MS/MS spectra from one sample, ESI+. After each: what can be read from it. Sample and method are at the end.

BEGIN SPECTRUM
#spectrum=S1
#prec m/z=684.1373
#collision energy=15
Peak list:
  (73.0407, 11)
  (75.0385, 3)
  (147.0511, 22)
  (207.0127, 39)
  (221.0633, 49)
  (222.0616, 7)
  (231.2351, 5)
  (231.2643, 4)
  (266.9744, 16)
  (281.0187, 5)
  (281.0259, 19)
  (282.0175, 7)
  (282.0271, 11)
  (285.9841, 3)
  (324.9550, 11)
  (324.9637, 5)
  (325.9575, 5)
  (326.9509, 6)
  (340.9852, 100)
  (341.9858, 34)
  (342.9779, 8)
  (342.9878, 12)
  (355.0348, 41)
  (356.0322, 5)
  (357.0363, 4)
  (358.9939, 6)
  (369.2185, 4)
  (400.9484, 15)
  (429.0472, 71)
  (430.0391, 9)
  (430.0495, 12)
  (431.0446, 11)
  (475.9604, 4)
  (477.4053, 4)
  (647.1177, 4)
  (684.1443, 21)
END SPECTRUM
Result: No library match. Formula: undetermined. RT 143 s.

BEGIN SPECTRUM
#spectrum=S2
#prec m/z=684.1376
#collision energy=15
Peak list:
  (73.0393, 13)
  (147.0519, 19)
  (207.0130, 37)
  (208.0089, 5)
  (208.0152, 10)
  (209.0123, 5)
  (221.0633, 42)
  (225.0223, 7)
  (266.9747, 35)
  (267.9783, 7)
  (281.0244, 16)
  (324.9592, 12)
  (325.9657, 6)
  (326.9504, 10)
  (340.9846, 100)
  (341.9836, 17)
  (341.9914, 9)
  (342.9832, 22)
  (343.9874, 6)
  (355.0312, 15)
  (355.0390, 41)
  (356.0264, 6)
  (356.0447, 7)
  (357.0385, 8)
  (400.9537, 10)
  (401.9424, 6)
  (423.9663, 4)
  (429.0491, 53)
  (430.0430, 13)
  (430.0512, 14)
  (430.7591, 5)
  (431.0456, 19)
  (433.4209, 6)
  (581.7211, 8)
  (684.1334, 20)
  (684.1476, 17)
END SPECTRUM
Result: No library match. Formula: undetermined. RT 132 s.

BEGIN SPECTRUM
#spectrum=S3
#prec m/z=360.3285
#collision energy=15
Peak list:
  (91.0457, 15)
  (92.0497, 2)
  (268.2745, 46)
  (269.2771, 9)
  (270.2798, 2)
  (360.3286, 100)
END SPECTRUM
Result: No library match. Tentative formulas, best first: C21H46NOS+ 0.12. RT 152 s.

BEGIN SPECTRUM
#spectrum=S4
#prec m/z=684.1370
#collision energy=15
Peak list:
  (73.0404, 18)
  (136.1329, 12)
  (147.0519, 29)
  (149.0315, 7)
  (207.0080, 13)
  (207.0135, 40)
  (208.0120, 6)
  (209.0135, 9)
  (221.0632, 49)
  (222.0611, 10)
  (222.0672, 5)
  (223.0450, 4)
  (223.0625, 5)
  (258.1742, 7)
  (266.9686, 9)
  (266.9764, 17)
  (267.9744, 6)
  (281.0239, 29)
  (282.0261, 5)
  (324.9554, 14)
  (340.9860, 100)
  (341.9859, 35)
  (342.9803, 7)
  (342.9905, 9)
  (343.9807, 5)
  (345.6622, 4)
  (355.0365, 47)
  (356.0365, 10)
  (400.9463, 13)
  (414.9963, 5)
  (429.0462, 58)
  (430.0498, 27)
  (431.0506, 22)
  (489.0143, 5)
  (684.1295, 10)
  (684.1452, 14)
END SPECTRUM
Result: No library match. Formula: undetermined. RT 122 s.

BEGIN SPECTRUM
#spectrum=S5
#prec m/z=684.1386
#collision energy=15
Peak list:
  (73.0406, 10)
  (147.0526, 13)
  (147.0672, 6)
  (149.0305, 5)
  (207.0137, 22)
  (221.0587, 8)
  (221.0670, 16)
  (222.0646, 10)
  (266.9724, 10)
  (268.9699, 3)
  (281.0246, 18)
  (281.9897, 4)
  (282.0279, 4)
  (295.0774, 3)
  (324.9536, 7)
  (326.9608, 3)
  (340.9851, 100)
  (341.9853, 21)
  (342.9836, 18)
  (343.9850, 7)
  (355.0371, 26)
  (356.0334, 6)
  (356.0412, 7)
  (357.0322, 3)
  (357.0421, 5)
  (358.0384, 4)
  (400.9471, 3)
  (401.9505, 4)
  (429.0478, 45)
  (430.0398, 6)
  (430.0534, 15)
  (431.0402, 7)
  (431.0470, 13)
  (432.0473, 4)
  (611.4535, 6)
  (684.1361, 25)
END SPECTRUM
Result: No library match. Formula: undetermined. RT 78 s.

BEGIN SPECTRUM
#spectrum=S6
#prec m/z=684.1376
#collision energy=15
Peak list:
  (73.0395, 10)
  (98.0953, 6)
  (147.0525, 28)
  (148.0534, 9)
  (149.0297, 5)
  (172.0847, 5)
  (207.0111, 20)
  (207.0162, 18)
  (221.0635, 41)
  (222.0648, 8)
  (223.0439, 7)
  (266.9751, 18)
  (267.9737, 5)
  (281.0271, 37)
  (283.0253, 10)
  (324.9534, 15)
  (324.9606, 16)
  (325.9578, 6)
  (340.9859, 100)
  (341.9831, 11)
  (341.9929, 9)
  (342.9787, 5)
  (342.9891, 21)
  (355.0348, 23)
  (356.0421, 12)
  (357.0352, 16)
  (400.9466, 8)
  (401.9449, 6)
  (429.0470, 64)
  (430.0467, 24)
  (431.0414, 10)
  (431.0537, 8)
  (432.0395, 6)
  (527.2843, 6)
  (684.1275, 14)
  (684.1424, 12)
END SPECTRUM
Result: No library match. Formula: undetermined. RT 133 s.

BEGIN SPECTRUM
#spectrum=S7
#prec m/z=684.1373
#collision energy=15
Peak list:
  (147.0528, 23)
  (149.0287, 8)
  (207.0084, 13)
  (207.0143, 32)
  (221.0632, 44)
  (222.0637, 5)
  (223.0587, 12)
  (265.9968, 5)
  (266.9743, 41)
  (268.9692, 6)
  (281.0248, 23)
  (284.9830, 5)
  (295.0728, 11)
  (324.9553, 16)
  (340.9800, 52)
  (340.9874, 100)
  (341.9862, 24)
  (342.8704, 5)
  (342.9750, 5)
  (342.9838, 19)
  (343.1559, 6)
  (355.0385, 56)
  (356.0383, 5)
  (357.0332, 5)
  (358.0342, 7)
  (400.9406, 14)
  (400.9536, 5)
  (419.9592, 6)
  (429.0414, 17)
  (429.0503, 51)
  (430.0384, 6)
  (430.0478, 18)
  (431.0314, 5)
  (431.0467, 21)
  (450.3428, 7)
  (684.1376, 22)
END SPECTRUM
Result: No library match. Tentative formulas, best first: C32H30NO14S+ 0.19. RT 88 s.

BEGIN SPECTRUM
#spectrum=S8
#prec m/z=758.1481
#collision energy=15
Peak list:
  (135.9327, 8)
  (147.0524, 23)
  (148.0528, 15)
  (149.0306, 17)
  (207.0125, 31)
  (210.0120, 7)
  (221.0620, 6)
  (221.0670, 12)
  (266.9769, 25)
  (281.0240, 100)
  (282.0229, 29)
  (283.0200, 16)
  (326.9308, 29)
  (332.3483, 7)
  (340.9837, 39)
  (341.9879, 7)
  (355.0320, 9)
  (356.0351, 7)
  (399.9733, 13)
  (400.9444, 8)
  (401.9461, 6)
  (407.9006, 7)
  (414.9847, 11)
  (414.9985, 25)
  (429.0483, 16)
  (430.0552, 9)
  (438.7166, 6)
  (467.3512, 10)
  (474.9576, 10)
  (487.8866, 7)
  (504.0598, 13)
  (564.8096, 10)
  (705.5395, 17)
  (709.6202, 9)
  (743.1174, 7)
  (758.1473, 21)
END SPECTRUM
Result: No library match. Tentative formulas, best first: C34H33NO17P+ 0.25; C34H32NO19+ 0.23; C30H32NO22+ 0.14. RT 104 s.

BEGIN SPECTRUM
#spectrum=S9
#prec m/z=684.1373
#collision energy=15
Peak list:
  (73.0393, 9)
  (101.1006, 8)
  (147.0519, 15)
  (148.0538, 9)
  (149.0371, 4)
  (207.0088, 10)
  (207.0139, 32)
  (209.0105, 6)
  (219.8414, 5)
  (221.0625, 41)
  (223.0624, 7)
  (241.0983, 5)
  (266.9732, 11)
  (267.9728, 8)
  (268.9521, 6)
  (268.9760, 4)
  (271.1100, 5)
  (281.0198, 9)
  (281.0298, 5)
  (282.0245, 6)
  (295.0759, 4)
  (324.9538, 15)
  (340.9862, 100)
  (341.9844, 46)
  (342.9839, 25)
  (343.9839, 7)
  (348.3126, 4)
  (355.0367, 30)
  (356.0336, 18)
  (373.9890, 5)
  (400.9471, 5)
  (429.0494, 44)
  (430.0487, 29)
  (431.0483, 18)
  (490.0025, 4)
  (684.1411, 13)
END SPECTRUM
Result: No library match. Tentative formulas, best first: C32H30NO14S+ 0.19. RT 88 s.

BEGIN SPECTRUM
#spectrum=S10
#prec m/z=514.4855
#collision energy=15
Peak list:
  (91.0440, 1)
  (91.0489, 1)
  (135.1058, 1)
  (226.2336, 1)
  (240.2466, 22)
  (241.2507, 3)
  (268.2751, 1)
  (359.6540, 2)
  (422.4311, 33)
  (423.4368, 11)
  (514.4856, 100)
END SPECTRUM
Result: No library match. Tentative formulas, best first: C31H64NO4+ 0.29. RT 131 s.

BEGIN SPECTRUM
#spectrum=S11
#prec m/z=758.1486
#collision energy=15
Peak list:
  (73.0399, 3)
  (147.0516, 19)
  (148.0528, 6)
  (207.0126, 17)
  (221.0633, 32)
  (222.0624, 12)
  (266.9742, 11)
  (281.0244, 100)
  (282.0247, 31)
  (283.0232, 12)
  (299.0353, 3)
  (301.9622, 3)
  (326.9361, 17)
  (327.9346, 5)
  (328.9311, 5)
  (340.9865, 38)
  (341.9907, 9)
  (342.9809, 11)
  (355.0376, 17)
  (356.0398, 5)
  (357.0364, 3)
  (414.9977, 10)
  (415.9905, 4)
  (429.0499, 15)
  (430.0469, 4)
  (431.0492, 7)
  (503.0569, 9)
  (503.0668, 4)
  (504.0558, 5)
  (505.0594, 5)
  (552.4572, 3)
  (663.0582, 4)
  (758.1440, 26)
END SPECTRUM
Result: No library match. Tentative formulas, best first: C34H33NO17P+ 0.26; C34H32NO19+ 0.26; C41H28NO14+ 0.18. RT 125 s.

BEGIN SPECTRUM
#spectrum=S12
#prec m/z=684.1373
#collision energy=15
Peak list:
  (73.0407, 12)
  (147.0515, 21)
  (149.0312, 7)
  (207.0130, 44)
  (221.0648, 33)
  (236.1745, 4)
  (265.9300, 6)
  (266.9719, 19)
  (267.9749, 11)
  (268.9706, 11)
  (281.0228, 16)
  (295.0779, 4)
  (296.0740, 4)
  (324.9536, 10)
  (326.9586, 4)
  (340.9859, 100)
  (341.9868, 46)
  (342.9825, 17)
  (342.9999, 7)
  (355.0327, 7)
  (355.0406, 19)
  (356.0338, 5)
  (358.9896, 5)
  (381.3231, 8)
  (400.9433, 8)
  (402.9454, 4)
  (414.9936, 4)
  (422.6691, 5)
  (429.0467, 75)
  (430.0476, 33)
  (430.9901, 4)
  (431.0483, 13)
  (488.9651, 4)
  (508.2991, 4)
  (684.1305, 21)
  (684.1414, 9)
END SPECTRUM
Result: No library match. Formula: undetermined. RT 142 s.

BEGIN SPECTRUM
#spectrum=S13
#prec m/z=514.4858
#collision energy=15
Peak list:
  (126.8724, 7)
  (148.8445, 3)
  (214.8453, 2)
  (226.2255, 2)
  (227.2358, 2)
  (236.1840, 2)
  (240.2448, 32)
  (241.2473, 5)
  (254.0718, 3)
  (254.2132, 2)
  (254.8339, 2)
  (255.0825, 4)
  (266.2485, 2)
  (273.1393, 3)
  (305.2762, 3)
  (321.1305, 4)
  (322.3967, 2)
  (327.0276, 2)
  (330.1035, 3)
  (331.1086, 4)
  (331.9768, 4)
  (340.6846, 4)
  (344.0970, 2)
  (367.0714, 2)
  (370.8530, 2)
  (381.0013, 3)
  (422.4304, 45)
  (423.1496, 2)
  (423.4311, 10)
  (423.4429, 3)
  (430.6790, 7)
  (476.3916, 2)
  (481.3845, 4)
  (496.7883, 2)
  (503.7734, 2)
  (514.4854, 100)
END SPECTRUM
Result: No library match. Tentative formulas, best first: C31H64NO4+ 0.12. RT 121 s.

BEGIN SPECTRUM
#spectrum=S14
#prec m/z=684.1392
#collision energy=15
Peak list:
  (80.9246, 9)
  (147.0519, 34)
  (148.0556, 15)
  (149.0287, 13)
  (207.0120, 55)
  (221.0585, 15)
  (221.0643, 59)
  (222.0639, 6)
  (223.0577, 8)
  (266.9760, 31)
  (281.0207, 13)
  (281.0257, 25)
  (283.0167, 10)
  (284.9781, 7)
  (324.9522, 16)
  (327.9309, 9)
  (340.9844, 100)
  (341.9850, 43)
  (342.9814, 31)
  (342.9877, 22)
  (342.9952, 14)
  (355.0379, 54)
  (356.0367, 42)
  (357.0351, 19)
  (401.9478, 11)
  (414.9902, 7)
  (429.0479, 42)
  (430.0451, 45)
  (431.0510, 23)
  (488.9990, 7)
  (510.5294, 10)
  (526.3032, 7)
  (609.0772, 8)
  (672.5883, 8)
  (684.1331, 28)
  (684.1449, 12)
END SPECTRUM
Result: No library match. Tentative formulas, best first: C32H30NO14S+ 0.10. RT 112 s.

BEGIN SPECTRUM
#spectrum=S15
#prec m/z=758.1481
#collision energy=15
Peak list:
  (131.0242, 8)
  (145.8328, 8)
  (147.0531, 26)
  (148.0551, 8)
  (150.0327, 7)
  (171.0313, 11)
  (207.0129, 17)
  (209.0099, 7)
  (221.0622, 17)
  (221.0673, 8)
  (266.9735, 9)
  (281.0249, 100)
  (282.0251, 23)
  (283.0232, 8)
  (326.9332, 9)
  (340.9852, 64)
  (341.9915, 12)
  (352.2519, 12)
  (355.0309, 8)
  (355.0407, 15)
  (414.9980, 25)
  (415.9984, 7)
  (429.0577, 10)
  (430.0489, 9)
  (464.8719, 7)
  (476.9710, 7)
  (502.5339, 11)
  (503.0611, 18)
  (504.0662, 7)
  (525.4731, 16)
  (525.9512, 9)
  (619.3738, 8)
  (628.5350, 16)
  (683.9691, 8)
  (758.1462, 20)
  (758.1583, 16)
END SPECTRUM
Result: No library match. Tentative formulas, best first: C27H37NO22P+ 0.19. RT 104 s.

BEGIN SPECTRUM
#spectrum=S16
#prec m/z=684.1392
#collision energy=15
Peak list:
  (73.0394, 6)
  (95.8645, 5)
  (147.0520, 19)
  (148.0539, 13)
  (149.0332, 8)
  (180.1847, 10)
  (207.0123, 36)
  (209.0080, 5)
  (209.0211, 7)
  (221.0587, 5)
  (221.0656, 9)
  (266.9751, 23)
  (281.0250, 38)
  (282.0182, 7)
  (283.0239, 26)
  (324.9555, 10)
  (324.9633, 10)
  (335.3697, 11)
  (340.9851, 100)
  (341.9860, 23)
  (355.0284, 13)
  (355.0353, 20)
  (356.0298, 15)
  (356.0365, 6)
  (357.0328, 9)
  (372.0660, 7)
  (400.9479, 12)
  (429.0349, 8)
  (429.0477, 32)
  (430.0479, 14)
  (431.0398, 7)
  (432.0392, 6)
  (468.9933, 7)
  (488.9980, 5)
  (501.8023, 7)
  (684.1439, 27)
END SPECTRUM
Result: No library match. Tentative formulas, best first: C28H30NO19+ 0.41. RT 112 s.

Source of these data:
Instrument: Waters SYNAPT G2-S
